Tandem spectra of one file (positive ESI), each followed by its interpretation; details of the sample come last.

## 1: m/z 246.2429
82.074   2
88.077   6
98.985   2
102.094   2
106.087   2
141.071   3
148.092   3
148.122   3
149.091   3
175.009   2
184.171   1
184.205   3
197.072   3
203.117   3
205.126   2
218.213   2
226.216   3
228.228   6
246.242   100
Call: Ion formula probably C14H32NO2+. Elutes at 192 s.

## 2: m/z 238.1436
96.078   3
108.083   5
111.049   4
119.087   6
120.083   2
121.087   3
136.110   5
137.096   8 C9H13O+
148.078   7
150.092   3
165.125   3
178.123   100 C11H16NO+ (loss of C2H4O2)
179.128   10
183.073   2
203.100   2
235.112   2
238.143   94 C13H20NO3+ (precursor)
Call: Ion C13H20NO3+, likely [M+H]+ of C13H19NO3; structure open. A better scan would help confirm this. Confidence 0.82. Elutes at 194 s.

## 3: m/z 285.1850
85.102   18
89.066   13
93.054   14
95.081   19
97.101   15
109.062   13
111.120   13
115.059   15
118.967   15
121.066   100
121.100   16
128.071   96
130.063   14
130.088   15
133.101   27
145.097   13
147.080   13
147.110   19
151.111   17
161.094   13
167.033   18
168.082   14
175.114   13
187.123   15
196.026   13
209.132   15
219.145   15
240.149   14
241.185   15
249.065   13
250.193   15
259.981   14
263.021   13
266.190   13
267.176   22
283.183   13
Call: Ion formula probably C19H25O2+. Much of the strong signal is not assigned to this ion. Elutes at 194 s.

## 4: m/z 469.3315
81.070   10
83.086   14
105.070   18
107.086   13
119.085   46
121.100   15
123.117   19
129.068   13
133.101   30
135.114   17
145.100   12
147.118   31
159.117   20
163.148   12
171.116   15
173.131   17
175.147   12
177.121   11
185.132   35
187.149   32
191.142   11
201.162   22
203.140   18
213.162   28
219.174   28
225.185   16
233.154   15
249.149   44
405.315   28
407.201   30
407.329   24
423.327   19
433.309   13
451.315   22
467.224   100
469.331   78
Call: Ion formula probably C30H45O4+. Elutes at 197 s.

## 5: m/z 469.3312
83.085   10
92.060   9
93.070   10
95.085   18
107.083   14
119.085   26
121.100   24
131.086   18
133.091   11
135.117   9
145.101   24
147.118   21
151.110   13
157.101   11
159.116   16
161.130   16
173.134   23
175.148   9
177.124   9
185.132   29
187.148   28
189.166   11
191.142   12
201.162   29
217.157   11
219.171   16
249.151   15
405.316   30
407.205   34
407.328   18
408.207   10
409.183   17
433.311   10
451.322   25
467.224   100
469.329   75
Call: Ion formula probably C30H45O4+. Elutes at 198 s.

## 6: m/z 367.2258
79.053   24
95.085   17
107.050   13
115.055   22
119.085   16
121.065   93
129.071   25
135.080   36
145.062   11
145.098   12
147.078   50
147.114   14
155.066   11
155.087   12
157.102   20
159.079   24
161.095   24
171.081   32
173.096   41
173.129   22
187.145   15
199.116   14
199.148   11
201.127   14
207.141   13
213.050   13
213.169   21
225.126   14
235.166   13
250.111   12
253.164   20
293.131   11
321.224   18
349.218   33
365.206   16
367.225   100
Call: The ion is C24H31O3+. Possibly formed in the source. Elutes at 198 s.

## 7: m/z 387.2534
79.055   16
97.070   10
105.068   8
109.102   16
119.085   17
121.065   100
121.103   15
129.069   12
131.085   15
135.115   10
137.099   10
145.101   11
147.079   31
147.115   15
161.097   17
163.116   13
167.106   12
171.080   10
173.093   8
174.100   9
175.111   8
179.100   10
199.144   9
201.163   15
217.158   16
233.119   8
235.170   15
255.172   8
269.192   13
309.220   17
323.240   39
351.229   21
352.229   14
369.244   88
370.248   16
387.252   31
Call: Ion formula probably C24H35O4+. Elutes at 205 s.

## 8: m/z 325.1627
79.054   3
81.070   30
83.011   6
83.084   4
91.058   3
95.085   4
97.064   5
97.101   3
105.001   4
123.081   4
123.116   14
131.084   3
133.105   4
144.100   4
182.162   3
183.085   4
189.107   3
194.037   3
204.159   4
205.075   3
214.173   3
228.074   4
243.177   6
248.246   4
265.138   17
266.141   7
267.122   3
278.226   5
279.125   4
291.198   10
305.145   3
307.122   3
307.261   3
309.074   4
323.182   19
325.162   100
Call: Ion formula probably C15H26NaO6+. A better scan would help confirm this. Elutes at 206 s.

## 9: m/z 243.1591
79.053   10
81.070   57 C6H9+
83.087   5
100.076   5
123.116   100 C9H15+
138.149   6
141.127   4
160.120   3
162.143   8
164.150   3
168.059   5
179.139   4
209.155   4
Call: Ion C13H23O4+, likely [M+H]+ of C13H22O4; structure open. A better scan would help confirm this. Confidence 0.88. Elutes at 206 s.

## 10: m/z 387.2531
81.070   19 C6H9+
93.072   13
95.049   11 C6H7O+
95.087   13
97.065   15 C6H9O+
105.072   11
107.085   11 C8H11+
109.064   20 C7H9O+
121.064   100 C8H9O+
129.072   11
133.102   25 C10H13+
134.104   10
135.081   35 C9H11O+
135.117   35 C10H15+
145.099   12
147.082   21
149.099   12
161.096   12 C11H13O+
167.106   39 C10H15O2+
173.100   21
179.104   33
193.119   17
215.142   11 C15H19O+
217.158   20 C15H21O+
227.142   11 C16H19O+
235.164   50
236.161   11
309.224   11
323.240   13
333.220   16 C24H29O+ (loss of 3 H2O)
351.235   21
352.253   10
353.246   16
369.253   24
370.246   13
385.347   14
Call: Ion C24H35O4+, likely [M+H]+ of C24H34O4; structure open. Confidence 0.80. Elutes at 206 s.
Structure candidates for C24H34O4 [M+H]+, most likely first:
- CC12C=CC(=O)C=C1CCC1C2CCC2(C)C(C(CO)CCC(=O)O)CCC12 15%
- CC(=O)C1(C(C)(O)CO)CCC2C3CCC4=CC(=O)C=CC4(C)C3CCC21C 9%
- CC(=O)OCC(C)C1(O)CCC2C3CCC4=CC(=O)C=CC4(C)C3CCC21C 5%
- 7alpha-Hydroxy-3-oxochola-1,4-dien-24-oic Acid, CC(CCC(=O)O)C1CCC2C3C(O)CC4=CC(=O)C=CC4(C)C3CCC12C 4%
- CC(=O)C1(C(C)C(O)O)CCC2C3CCC4=CC(=O)C=CC4(C)C3CCC21C 4%
- not listed 63%

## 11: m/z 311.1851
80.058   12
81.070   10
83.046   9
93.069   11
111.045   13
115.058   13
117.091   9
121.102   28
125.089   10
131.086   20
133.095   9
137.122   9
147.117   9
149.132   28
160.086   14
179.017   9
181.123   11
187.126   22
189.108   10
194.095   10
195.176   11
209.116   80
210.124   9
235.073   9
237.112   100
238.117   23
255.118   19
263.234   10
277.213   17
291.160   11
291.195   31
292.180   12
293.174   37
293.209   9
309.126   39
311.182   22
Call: Ion formula probably C17H27O5+. Elutes at 206 s.

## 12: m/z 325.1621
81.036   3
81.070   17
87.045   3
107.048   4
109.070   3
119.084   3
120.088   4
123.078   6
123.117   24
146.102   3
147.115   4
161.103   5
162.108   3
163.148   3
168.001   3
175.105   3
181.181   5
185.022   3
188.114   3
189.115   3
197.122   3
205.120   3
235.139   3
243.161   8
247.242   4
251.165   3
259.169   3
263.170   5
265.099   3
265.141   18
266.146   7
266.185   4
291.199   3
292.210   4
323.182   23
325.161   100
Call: Ion formula probably C15H26NaO6+. Elutes at 206 s.

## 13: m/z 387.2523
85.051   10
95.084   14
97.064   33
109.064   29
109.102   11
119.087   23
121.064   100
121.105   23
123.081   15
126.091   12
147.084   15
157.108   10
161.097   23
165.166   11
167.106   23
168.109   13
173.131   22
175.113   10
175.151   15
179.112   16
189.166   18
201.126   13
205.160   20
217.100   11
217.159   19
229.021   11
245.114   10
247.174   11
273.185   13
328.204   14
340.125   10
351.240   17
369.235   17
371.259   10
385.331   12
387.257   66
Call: Small ions: 157.108 C6H13N4O+, 126.091 C7H12NO+, 123.081 C8H11O+, 109.064 C7H9O+. Elutes at 207 s.

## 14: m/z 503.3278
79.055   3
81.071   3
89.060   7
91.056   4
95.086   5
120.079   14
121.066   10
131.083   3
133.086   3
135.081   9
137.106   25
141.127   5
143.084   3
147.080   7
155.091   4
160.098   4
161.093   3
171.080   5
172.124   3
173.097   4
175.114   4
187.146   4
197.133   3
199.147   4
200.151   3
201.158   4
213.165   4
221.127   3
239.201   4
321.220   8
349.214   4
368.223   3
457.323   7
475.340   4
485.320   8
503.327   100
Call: Losses from the precursor: CH2O2 to 457.323. Small ions: 133.086 C6H13O3+, 89.060 C4H9O2+. Elutes at 207 s.

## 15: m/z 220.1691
79.055   17 C6H7+
87.042   24
99.080   5 C6H11O+
100.076   7 C5H10NO+
105.042   8
105.069   66 C8H9+
120.074   7
122.097   92 C8H12N+ (loss of C6H10O)
174.093   6
175.995   4
176.012   5
203.183   5
213.991   7
220.169   100 C14H22NO+ (precursor)
Call: Ion C14H22NO+, likely [M+H]+ of C14H21NO; structure open. A better scan would help confirm this. Confidence 0.93. Elutes at 209 s.
Structure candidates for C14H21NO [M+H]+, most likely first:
- 4-methyl-N-(2-phenylethyl)pentanamide, CC(C)CCC(=O)NCCc1ccccc1 (in silico) 14%
- not listed 86%

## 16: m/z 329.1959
79.056   9
81.067   7
83.089   4
93.071   20 C7H9+
95.053   5
95.085   17 C7H11+
96.045   5
97.064   6
98.984   25
105.069   6 C8H9+
107.084   8
109.101   13 C8H13+
116.995   4
121.104   20
123.957   4
131.084   5
133.102   8
134.102   5
143.107   4 C8H15O2+
147.116   4 C11H15+
149.096   5 C10H13O+
149.133   100 C11H17+
151.081   4
155.107   4
156.063   10
177.127   6 C12H17O+
189.165   15
190.167   6
207.172   9
212.130   4
213.117   4
232.181   4
239.172   4
254.138   15
255.142   7
279.810   5
Call: Ion C17H29O6+, likely [M+H]+ of C17H28O6; structure open. A better scan would help confirm this. Confidence 0.88. Elutes at 211 s.

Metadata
Organism or sample type: Homo sapiens
Instrument: maXis
Study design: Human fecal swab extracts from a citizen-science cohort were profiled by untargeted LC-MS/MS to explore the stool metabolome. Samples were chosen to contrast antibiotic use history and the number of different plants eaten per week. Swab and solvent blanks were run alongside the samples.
Extract: 90% ethanol
Material: feces (swab extract)
Title: AMG 500 09202016
Repository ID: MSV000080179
